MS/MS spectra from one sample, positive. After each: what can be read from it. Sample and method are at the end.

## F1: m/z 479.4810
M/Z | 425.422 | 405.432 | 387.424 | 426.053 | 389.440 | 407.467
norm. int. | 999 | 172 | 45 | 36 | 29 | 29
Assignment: Best ion formula, uncertain: C32H63O2+. Another ion of the same compound would help confirm this. Some main peaks are unassigned, so the spectrum may be mixed. It comes off at 1445 s.

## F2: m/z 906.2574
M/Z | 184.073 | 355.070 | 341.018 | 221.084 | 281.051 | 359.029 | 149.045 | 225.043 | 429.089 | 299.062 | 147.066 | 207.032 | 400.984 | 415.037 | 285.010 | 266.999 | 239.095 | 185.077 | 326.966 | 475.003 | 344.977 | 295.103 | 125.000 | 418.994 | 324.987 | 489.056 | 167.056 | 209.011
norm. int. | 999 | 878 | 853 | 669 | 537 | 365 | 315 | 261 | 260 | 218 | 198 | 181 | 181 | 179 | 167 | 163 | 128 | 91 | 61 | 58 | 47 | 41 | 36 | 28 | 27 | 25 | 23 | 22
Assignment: Small ions: 149.045 C5H9O5+, 147.066 C6H11O4+. It comes off at 1447 s.

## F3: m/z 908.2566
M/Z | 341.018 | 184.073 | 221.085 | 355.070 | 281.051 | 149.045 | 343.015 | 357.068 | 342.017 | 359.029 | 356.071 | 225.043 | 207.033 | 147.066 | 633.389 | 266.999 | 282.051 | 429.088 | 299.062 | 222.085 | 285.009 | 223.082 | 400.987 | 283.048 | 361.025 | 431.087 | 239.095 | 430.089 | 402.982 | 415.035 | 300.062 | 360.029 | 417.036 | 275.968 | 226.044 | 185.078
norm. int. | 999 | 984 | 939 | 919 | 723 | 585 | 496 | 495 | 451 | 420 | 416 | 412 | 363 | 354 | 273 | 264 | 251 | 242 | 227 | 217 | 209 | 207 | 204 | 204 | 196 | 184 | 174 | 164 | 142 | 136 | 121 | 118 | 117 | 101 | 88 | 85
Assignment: Small ions: 149.045 C5H9O5+, 147.066 C6H11O4+. It comes off at 1448 s.

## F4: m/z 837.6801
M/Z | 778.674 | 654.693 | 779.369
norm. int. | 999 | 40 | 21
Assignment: Composition C47H95N2NaO6P+; not identified further. A better scan would help confirm this. It comes off at 1454 s.

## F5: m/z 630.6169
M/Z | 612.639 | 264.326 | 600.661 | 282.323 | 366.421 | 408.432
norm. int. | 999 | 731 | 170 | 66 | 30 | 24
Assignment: Likely inorganic or metal-containing ion. It comes off at 1456 s.

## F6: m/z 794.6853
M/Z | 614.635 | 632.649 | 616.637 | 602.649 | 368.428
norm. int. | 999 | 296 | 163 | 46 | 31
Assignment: Likely formula C48H93NO8 ([M+H-H2O]+, ion C48H92NO7+). A better scan would help confirm this. It comes off at 1457 s.

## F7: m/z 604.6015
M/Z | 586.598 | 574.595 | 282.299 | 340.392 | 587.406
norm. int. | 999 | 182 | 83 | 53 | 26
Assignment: Best ion formula, uncertain: C40H78NO2+. It comes off at 1459 s.

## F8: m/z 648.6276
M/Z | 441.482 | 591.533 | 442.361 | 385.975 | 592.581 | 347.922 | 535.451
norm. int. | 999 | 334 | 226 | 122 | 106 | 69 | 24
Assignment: Composition C42H82NO3+; not identified further. A better scan would help confirm this. It comes off at 1467 s.

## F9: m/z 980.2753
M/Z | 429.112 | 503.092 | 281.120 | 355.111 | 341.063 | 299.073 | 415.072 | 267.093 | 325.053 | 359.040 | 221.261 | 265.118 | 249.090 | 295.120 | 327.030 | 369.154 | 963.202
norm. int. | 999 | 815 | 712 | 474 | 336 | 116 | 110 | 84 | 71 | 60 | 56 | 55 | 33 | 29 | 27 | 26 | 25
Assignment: Likely siloxane background ion. A better scan would help confirm this. It comes off at 1469 s.

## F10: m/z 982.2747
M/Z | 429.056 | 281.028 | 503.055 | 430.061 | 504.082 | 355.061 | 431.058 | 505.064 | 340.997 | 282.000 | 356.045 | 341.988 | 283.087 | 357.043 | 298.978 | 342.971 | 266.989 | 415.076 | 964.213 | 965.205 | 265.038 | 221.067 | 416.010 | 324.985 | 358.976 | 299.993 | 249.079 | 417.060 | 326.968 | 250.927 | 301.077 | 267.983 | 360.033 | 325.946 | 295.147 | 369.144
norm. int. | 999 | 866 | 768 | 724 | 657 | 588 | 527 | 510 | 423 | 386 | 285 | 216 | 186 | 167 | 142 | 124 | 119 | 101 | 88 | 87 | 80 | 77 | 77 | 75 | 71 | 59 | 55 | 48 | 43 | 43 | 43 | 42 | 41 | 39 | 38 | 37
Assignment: Likely siloxane background ion. A better scan would help confirm this. It comes off at 1471 s.

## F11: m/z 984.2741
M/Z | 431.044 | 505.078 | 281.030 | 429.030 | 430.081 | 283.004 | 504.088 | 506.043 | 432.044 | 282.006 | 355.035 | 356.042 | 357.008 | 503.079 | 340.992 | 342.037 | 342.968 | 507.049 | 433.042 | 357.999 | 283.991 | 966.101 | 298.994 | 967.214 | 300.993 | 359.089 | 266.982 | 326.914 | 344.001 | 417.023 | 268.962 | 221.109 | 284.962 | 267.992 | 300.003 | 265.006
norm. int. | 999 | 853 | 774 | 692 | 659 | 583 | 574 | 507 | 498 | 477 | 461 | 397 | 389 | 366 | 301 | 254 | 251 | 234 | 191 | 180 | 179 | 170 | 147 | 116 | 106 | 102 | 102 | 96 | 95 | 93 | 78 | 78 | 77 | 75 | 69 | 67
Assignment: Likely siloxane background ion. A better scan would help confirm this. It comes off at 1473 s.

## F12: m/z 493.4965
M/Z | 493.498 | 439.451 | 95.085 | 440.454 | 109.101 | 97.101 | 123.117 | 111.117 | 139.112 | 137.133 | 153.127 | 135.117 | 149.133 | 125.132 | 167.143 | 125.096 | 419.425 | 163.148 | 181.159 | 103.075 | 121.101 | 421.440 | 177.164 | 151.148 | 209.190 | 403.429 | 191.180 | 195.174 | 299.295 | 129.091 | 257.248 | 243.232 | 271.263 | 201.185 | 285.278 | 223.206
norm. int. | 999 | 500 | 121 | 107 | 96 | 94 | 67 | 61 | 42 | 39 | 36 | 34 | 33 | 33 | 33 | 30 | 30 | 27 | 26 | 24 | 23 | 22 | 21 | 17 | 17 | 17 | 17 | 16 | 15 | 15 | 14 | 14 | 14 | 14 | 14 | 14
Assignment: Best ion formula, uncertain: C33H65O2+. A better scan would help confirm this. It comes off at 1475 s.
Peak assignments: 95.085: C7H11+; 97.101: C7H13+; 103.075: C5H11O2+; 109.101: C8H13+; 111.117: C8H15+; 121.101: C9H13+; 123.117: C9H15+; 125.096: C8H13O+; 125.132: C9H17+; 135.117: C10H15+; 137.133: C10H17+; 139.112: C9H15O+; 149.133: C11H17+; 153.127: C10H17O+; 163.148: C12H19+; 167.143: C11H19O+; 177.164: C13H21+; 181.159: C12H21O+; 419.425: C29H55O+; 421.440: C29H57O+; 439.451: C29H59O2+; 493.498: C33H65O2+ (precursor)

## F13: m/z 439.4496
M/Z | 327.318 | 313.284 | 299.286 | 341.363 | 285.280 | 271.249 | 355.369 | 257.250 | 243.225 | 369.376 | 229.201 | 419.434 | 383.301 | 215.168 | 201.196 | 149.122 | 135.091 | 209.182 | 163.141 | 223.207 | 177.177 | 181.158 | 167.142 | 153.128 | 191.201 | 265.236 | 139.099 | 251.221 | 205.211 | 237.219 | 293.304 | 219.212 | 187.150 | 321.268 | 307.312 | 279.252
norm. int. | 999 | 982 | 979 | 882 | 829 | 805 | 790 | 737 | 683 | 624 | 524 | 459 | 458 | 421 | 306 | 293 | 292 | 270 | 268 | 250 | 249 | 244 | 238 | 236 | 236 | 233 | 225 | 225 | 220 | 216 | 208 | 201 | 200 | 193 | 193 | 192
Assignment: Composition C29H59O2+; not identified further. A better scan would help confirm this. Some main peaks are unassigned, so the spectrum may be mixed. It comes off at 1476 s.

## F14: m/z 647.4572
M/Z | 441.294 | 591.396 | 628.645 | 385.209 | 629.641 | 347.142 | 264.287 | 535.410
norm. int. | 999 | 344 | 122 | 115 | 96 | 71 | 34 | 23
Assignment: Composition C42H64O3P+; not identified further. A better scan would help confirm this. It comes off at 1479 s.

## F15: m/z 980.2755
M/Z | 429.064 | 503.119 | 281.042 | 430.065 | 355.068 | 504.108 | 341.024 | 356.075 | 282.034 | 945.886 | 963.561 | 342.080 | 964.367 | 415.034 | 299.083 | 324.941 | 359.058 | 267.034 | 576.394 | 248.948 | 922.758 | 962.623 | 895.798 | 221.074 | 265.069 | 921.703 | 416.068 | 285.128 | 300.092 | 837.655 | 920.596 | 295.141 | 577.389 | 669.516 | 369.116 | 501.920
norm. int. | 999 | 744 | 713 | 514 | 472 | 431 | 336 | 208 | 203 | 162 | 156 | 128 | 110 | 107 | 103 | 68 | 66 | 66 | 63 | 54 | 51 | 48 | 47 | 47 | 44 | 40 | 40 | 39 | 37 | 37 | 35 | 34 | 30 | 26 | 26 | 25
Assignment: Likely siloxane background ion. A better scan would help confirm this. It comes off at 1479 s.

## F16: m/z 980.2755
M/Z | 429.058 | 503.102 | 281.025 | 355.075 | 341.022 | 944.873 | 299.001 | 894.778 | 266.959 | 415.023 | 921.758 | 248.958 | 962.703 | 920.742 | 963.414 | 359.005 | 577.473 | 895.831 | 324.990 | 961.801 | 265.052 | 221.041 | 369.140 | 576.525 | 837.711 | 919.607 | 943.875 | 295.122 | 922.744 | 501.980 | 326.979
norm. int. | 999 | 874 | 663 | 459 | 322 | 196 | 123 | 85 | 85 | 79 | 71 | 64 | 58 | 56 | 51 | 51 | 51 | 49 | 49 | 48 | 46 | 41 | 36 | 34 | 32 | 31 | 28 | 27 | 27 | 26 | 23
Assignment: Likely siloxane background ion. A better scan would help confirm this. It comes off at 1480 s.

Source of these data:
Organism: Homo sapiens
Sample: material: plasma; extract: modified Folch chloroform/methanol; method: LC-MS positive mode, Orbitrap Velos, CSH column
Data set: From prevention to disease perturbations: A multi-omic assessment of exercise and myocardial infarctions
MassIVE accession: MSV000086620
